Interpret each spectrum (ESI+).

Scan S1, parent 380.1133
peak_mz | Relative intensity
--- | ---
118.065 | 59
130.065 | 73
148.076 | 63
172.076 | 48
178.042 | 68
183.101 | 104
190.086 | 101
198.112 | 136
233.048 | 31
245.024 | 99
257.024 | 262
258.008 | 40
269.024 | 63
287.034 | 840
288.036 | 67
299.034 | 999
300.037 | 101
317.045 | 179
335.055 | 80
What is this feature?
Low-mass fragments fit 130.065 C9H8N+, 118.065 C8H8N+. Elutes at 96 s.

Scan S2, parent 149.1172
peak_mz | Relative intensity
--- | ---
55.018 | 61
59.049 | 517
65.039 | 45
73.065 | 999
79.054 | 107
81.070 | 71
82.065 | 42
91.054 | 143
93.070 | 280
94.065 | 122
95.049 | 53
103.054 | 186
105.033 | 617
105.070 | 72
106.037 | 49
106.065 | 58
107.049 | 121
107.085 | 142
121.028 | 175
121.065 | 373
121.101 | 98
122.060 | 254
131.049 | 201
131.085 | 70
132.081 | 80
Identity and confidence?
Ion C7H17O3+, likely [M+H]+ of C7H16O3; structure open. Elutes at 96 s.

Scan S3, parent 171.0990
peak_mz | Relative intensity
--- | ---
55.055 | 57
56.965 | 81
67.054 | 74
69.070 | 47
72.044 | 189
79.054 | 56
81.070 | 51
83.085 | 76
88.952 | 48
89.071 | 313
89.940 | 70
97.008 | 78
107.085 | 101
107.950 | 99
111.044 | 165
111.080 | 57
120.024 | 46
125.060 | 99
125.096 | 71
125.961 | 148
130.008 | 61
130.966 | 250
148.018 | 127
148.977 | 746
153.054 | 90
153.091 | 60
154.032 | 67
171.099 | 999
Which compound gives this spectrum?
Low-mass fragments fit 125.060 C7H9O2+, 111.044 C6H7O2+. Elutes at 97 s.

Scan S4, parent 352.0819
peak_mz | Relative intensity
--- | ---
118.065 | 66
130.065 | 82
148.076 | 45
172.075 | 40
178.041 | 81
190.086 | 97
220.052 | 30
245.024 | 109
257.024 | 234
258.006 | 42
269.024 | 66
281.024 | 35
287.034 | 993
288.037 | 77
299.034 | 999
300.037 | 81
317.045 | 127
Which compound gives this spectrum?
Tentatively CC(=O)Nc1ccc(C(O)C(CO)NC(=O)C(Cl)Cl)cc1 (C13H16Cl2N2O4, [M+NH4]+). Class: Benzene and substituted derivatives. Estimated probability 0.67. Elutes at 97 s.
Peaks:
118.065 C8H8N+
130.065 C9H8N+
148.076 C9H10NO+
178.041 C10H9ClN+
190.086 C11H12NO2+
245.024 C10H11Cl2N2O+
257.024 C11H11Cl2N2O+ (loss of C2H9NO3)
269.024 C12H11Cl2N2O+ (loss of CH9NO3)
287.034 C12H13Cl2N2O2+ (loss of CH7NO2)
299.034 C13H13Cl2N2O2+ (loss of 2 H2O + NH3)
317.045 C13H15Cl2N2O3+ (loss of H2O + NH3)
Possible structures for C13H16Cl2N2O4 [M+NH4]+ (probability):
CC(=O)Nc1ccc(C(O)C(CO)NC(=O)C(Cl)Cl)cc1: 0.67
CC(=O)Nc1cccc(C(O)C(CO)NC(=O)C(Cl)Cl)c1 (in silico): 0.03
not listed: 0.30

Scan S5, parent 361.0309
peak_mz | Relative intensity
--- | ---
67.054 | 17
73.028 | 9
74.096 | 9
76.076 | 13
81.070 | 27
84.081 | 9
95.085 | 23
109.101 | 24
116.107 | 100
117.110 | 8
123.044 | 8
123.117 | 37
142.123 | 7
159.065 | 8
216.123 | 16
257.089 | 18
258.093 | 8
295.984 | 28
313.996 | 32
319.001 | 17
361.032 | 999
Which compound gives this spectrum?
Low-mass fragments fit 159.065 C7H11O4+, 123.117 C9H15+, 123.044 C7H7O2+, 116.107 C6H14NO+, 109.101 C8H13+, 95.085 C7H11+, 84.081 C5H10N+, 81.070 C6H9+, 76.076 C3H10NO+, 74.096 C4H12N+, 73.028 C3H5O2+, 67.054 C5H7+. Elutes at 97 s.

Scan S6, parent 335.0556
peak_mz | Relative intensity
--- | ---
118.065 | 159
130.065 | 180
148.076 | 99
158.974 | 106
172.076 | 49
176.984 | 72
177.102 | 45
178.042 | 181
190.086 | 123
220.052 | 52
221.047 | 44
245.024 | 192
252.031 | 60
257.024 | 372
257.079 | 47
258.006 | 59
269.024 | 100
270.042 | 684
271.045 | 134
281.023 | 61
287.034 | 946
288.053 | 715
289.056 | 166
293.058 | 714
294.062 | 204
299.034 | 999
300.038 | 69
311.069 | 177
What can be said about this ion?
Ion C13H17Cl2N2O4+, likely [M+H]+ of C13H16Cl2N2O4; structure open. Class: Benzene and substituted derivatives. Estimated probability 0.88. Elutes at 99 s.
Peaks:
118.065 C8H8N+
130.065 C9H8N+
148.076 C9H10NO+
172.076 C11H10NO+
177.102 C10H13N2O+
178.042 C10H9ClN+
190.086 C11H12NO2+
220.052 C12H11ClNO+
221.047 C11H10ClN2O+
245.024 C10H11Cl2N2O+ (loss of C3H6O3)
257.024 C11H11Cl2N2O+ (loss of C2H6O3)
269.024 C12H11Cl2N2O+ (loss of CH6O3)
281.023 C13H11Cl2N2O+ (loss of 3 H2O)
287.034 C12H13Cl2N2O2+ (loss of CH4O2)
293.058 C12H17Cl2NO3+•
299.034 C13H13Cl2N2O2+ (loss of 2 H2O)
Possible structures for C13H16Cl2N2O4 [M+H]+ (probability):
CC(=O)Nc1ccc(C(O)C(CO)NC(=O)C(Cl)Cl)cc1: 0.50
not listed: 0.50

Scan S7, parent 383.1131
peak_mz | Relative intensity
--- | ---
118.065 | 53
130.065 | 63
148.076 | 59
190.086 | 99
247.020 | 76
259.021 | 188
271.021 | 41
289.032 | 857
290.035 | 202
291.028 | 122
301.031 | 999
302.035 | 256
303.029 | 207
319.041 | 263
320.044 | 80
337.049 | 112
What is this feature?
Low-mass fragments fit 130.065 C9H8N+, 118.065 C8H8N+. Elutes at 99 s.

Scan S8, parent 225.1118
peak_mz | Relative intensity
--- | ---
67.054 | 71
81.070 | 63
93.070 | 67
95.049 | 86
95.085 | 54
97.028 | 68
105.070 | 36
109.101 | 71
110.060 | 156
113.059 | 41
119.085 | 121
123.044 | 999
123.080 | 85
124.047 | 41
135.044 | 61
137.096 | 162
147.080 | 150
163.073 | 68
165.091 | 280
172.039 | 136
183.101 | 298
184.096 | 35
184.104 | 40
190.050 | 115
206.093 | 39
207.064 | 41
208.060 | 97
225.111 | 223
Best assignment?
Ion C12H17O4+, likely [M+H]+ of C12H16O4; structure open. Estimated probability 0.81. Elutes at 103 s.
Peaks:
67.054 C5H7+
81.070 C6H9+
93.070 C7H9+
95.049 C6H7O+
95.085 C7H11+
97.028 C5H5O2+
109.101 C8H13+
113.059 C6H9O2+
119.085 C9H11+
123.044 C7H7O2+
123.080 C8H11O+
135.044 C8H7O2+ (loss of C4H10O2)
137.096 C9H13O+ (loss of C3H4O3)
147.080 C10H11O+ (loss of C2H6O3)
165.091 C10H13O2+ (loss of C2H4O2)
183.101 C10H15O3+ (loss of C2H2O)
225.111 C12H17O4+ precursor

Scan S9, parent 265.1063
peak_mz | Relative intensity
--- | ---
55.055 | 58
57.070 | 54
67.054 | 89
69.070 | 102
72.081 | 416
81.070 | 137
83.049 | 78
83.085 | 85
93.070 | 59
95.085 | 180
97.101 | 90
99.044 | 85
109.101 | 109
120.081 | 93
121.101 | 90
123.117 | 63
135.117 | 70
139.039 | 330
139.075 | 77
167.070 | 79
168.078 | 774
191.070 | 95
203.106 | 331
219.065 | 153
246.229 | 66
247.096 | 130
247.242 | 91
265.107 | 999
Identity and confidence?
Mass differences fit H2O to 247.096, C2H6O to 219.065. Low-mass fragments fit 167.070 C9H11O3+, 139.039 C7H7O3+, 135.117 C10H15+, 123.117 C9H15+, 121.101 C9H13+, 120.081 C8H10N+, 109.101 C8H13+, 99.044 C5H7O2+, 97.101 C7H13+, 95.085 C7H11+, 93.070 C7H9+, 83.085 C6H11+, 83.049 C5H7O+, 81.070 C6H9+, 72.081 C4H10N+, 69.070 C5H9+, 67.054 C5H7+, 57.070 C4H9+, 55.055 C4H7+. Elutes at 104 s.

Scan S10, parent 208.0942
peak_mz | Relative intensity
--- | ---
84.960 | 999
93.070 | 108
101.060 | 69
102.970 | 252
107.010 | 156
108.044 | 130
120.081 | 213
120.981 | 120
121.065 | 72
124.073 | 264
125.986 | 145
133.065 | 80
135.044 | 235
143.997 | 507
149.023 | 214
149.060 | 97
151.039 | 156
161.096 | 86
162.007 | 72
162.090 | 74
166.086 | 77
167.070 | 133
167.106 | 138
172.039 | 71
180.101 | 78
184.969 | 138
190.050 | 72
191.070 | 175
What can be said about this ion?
The ion is C9H15NNaO3+. This ion alone may not settle the call. Elutes at 104 s.

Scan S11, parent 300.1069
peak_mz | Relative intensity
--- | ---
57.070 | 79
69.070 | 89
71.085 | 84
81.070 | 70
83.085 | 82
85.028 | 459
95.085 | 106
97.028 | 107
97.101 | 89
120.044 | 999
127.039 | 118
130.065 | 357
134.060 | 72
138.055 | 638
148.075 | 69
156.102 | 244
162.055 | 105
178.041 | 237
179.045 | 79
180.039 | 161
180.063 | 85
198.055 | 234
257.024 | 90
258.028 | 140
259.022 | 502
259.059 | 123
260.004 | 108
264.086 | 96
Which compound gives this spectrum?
[M+H]+ of C13H17NO7; a weak lead is O=C(O)c1ccccc1NC1OC(CO)C(O)C(O)C1O or something close to it. Estimated probability 0.52. Elutes at 105 s.
Peaks:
57.070 C4H9+
69.070 C5H9+
71.085 C5H11+
81.070 C6H9+
83.085 C6H11+
85.028 C4H5O2+
95.085 C7H11+
97.028 C5H5O2+
97.101 C7H13+
120.044 C7H6NO+
127.039 C6H7O3+
130.065 C9H8N+
134.060 C8H8NO+
138.055 C7H8NO2+
148.075 C9H10NO+
156.102 C8H14NO2+
162.055 C9H8NO2+
198.055 C12H8NO2+
264.086 C13H14NO5+ (loss of 2 H2O)
Possible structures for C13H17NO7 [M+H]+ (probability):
O=C(O)c1ccccc1NC1OC(CO)C(O)C(O)C1O: 0.35
anthraniloyl-O-glucose, Nc1ccccc1C(=O)OC1OC(CO)C(O)C(O)C1O: 0.06
2-[(3,4,5,6-tetrahydroxy-2-oxohexyl)amino]benzoic acid, O=C(O)c1ccccc1NCC(=O)C(O)C(O)C(O)CO: 0.04
not listed: 0.55

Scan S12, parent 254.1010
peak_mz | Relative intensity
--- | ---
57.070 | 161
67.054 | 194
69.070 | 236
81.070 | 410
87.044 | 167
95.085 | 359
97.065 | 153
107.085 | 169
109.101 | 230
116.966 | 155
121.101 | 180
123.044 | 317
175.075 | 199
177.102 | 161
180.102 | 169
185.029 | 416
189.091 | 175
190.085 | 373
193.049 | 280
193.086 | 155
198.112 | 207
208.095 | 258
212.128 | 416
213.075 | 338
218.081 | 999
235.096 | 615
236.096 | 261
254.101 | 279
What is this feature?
The ion is C12H16NO5+. This scan alone may not settle the call. Estimated probability 0.96. Elutes at 106 s.
Peaks:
57.070 C4H9+
67.054 C5H7+
69.070 C5H9+
81.070 C6H9+
87.044 C4H7O2+
95.085 C7H11+
97.065 C6H9O+
107.085 C8H11+
109.101 C8H13+
121.101 C9H13+
123.044 C7H7O2+
175.075 C11H11O2+ (loss of CH5NO3)
180.102 C10H14NO2+ (loss of C2H2O3)
190.085 C11H12NO2+ (loss of CH2O2 + H2O)
193.049 C10H9O4+ (loss of C2H7NO)
193.086 C11H13O3+ (loss of CH3NO2)
198.112 C10H16NO3+ (loss of C2O2)
213.075 C10H13O5+ (loss of C2H3N)
218.081 C12H12NO3+ (loss of 2 H2O)
254.101 C12H16NO5+ precursor

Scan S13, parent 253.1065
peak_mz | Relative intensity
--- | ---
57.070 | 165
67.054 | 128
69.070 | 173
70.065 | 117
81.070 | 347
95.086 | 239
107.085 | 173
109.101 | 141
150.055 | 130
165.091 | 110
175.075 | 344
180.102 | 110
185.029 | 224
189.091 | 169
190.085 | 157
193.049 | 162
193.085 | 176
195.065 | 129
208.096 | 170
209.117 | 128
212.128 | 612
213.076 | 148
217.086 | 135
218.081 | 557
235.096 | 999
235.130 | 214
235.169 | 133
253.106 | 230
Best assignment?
Mass differences fit H2O to 235.096, 2 H2O to 217.086, C2H4O2 to 193.085, CH2O2 + H2O to 189.091. Low-mass fragments fit 165.091 C10H13O2+, 109.101 C8H13+, 107.085 C8H11+, 95.086 C7H11+, 81.070 C6H9+, 70.065 C4H8N+, 69.070 C5H9+, 67.054 C5H7+, 57.070 C4H9+. Elutes at 107 s.

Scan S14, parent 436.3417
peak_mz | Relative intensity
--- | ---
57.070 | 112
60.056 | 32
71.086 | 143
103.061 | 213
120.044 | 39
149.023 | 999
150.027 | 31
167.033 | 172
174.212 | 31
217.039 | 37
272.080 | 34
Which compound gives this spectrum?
Ion C26H46NO4+, likely [M+NH4]+ of C26H42O4; structure open. Class: Benzene and substituted derivatives. Estimated probability 0.82. Elutes at 108 s.
Peaks:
57.070 C4H9+
71.086 C5H11+
149.023 C8H5O3+
167.033 C8H7O4+
Possible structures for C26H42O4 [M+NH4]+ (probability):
Dinonyl phthalate, CCCCCCCCCOC(=O)c1ccccc1C(=O)OCCCCCCCCC: 0.13
Di(2,6-dimethyl-4-heptyl) phthalate, CC(C)CC(CC(C)C)OC(=O)c1ccccc1C(=O)OC(CC(C)C)CC(C)C: 0.04
not listed: 0.83

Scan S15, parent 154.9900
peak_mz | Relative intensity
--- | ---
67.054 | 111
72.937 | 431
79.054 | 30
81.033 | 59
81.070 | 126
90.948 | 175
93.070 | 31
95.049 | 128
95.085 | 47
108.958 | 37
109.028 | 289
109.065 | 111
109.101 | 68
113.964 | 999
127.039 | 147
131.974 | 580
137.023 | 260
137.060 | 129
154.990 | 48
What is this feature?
Likely iron adduct ion: FeC4H7N2O+. Estimated probability 0.93. Elutes at 112 s.

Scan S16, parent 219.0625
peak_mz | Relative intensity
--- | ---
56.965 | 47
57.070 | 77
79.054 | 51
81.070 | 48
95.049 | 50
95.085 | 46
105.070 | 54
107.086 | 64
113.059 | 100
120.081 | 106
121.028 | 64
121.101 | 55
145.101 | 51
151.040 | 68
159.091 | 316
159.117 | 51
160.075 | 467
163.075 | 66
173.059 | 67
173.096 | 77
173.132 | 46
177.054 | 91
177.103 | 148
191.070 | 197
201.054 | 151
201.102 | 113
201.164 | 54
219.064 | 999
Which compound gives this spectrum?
Low-mass fragments fit 113.059 C6H9O2+, 107.086 C8H11+, 105.070 C8H9+, 95.085 C7H11+, 95.049 C6H7O+, 81.070 C6H9+, 79.054 C6H7+, 57.070 C4H9+. Elutes at 113 s.

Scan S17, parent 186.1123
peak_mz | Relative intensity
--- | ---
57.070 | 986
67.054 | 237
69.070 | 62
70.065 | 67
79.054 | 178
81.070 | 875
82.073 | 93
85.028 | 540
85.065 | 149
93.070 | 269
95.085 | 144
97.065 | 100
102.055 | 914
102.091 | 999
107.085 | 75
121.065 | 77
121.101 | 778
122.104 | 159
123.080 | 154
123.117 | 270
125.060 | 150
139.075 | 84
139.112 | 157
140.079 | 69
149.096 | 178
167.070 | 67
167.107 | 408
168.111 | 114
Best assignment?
Ion C9H16NO3+, likely [M+H]+ of C9H15NO3; structure open. Estimated probability 0.82. Elutes at 113 s.
Peaks:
57.070 C4H9+
67.054 C5H7+
69.070 C5H9+
70.065 C4H8N+
79.054 C6H7+
81.070 C6H9+
85.028 C4H5O2+
85.065 C5H9O+
93.070 C7H9+ (loss of C2H7NO3)
95.085 C7H11+ (loss of C2H5NO3)
97.065 C6H9O+ (loss of C3H7NO2)
102.055 C4H8NO2+ (loss of C5H8O)
102.091 C5H12NO+ (loss of C4H4O2)
107.085 C8H11+ (loss of CH5NO3)
121.065 C8H9O+ (loss of CH7NO2)
123.080 C8H11O+ (loss of CH5NO2)
125.060 C7H9O2+ (loss of C2H7NO)
139.075 C8H11O2+ (loss of CH5NO)
Possible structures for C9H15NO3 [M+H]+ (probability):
CC(=O)CC(=O)NC(=O)CC(C)C (in silico): 0.07
2-methyl-N-(3-oxobutanoyl)butanamide, CCC(C)C(=O)NC(=O)CC(C)=O: 0.06
N-(3-oxobutanoyl)pentanamide, CCCCC(=O)NC(=O)CC(C)=O: 0.04
not listed: 0.83

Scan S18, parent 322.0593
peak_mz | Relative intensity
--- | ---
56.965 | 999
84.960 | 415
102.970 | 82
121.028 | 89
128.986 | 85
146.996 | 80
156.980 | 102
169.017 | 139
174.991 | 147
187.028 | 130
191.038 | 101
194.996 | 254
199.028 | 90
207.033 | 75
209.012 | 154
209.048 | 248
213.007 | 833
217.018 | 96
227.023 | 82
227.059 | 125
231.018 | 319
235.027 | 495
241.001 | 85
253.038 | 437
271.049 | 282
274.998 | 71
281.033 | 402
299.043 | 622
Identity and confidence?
Likely calcium adduct ion: CaC13H16NO6+. Estimated probability 0.72. Elutes at 114 s.

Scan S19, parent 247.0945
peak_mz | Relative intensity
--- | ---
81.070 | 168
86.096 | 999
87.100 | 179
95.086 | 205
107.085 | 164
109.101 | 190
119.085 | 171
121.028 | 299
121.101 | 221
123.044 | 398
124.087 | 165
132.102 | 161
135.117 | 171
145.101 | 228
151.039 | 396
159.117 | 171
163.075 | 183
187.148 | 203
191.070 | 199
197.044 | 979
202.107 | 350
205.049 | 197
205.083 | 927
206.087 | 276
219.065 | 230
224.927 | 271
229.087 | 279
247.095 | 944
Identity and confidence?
Mass differences fit C2H2O to 205.083. Low-mass fragments fit 159.117 C12H15+, 145.101 C11H13+, 135.117 C10H15+, 132.102 C6H14NO2+, 124.087 C6H10N3+, 123.044 C7H7O2+, 121.101 C9H13+, 119.085 C9H11+, 109.101 C8H13+, 107.085 C8H11+, 95.086 C7H11+, 86.096 C5H12N+, 81.070 C6H9+. Commonly read as 86.096 (leucine or isoleucine immonium), though other structures fit. Elutes at 115 s.

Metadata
Organism or sample type: Alternaria
Mass spectrometer: Q Exactive
Sample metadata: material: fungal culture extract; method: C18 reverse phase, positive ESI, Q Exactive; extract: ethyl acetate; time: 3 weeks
Project: Chemical and Genetic Fungal Diversity
Tags: LCMS, ALTERNARIA
